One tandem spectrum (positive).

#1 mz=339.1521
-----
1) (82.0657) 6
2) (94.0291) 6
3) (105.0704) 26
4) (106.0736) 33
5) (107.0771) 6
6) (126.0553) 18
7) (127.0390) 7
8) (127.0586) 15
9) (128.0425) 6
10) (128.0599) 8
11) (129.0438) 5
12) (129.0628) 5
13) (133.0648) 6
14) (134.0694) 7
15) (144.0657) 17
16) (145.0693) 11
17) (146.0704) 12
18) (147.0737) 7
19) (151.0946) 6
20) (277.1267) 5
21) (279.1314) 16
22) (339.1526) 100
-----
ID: Precursor loses C2H4O2 to 279.1314. Small ions: 144.0657 C6H10NO3+, 127.0390 C6H7O3+, 126.0553 C6H8NO2+, 105.0704 C8H9+, 94.0291 C5H4NO+. Elutes at 15.7 min.

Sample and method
Source: Piper methysticum
Mass spectrometer: Q Exactive
Sample metadata: strain: Issa; material: stem
Title: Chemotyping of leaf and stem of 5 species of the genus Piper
Tags: piper
